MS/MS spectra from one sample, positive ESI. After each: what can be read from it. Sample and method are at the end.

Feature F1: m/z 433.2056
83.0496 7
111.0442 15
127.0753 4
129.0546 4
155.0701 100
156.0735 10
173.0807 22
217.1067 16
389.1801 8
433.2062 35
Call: [M+H]+ of C20H32O10; best candidate, uncertain: 1,4,7,14,17,20-hexaoxacyclohexacosane-8,13,21,26-tetrone, O=C1CCCCC(=O)OCCOCCOC(=O)CCCCC(=O)OCCOCCO1. Confidence 0.67. tR 295 s.
Peak assignments: 433.2062: precursor; 389.1801: C18H29O9+; 217.1067: C10H17O5+; 173.0807: C8H13O4+; 127.0753: C7H11O2+; 111.0442: C6H7O2+; 83.0496: C5H7O+
Structure candidates for C20H32O10 [M+H]+, most likely first: 0.67 1,4,7,14,17,20-hexaoxacyclohexacosane-8,13,21,26-tetrone, O=C1CCCCC(=O)OCCOCCOC(=O)CCCCC(=O)OCCOCCO1; 0.33 not listed

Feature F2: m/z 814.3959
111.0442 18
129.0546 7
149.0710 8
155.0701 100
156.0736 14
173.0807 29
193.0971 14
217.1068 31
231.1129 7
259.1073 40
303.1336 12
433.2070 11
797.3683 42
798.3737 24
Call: Losses from the precursor: NH3 to 797.3683. tR 284 s.

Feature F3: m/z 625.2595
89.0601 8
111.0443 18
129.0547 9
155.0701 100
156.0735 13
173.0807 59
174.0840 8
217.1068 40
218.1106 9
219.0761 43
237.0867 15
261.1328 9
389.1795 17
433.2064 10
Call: Fragments with one fitting formula: 89.0601 C4H9O2+. tR 290 s.

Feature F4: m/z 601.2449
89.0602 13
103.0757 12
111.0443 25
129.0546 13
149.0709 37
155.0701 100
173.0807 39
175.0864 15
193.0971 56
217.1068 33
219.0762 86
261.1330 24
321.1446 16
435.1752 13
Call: Fragments with one fitting formula: 89.0602 C4H9O2+. tR 288 s.

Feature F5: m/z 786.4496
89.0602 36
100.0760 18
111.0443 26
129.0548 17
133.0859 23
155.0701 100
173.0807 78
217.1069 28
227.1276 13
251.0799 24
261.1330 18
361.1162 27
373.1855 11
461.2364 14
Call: Fragments with one fitting formula: 100.0760 C5H10NO+, 89.0602 C4H9O2+. Possible markers: 89.0602 (polyethylene glycol unit). tR 287 s.

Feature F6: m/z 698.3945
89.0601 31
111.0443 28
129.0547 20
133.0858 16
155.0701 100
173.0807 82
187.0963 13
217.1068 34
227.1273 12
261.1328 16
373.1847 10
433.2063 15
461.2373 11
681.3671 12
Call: Candidate ion formulas, none certain: C32H60NO15+ (93% of fragment height). Losses from the precursor: NH3 to 681.3671. Fragments with one fitting formula: 89.0601 C4H9O2+. Possible markers: 89.0601 (polyethylene glycol unit). tR 285 s.

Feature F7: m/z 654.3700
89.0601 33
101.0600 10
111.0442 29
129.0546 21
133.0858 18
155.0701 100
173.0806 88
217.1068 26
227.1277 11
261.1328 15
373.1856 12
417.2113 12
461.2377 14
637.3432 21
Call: Candidate ion formulas, none certain: C30H56NO14+ (94% of fragment height). Top candidate: [M+NH4]+ of C30H52O14. If C30H56NO14+: peaks explained: 637.3432 C30H53O14+, 461.2377 C22H37O10+, 417.2113 C20H33O9+, 373.1856 C18H29O8+, 261.1328 C12H21O6+, 227.1277 C12H19O4+, 217.1068 C10H17O5+, 173.0806 C8H13O4+, 129.0546 C6H9O3+, 111.0442 C6H7O2+, 101.0600 C5H9O2+, 89.0601 C4H9O2+. Losses from the precursor: NH3 to 637.3432. tR 283 s.

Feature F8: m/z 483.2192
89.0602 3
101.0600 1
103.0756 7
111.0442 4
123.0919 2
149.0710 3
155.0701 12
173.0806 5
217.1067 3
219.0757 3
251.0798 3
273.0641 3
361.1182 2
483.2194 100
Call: Tentative composition C22H36NaO10+. Another ion of the same compound would help confirm this. Confidence 0.77. tR 283 s.
Peak assignments: 483.2194: precursor; 217.1067: C10H17O5+; 173.0806: C8H13O4+; 111.0442: C6H7O2+; 103.0756: C5H11O2+; 101.0600: C5H9O2+; 89.0602: C4H9O2+

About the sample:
Source: Homo sapiens
Acquired on: Q Exactive
Preparation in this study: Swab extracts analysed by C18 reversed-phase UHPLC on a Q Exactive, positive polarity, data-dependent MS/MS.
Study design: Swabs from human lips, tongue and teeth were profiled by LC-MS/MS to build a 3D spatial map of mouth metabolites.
Material: mouth swab
Method: C18 RP-UHPLC, Q Exactive, positive mode
Title: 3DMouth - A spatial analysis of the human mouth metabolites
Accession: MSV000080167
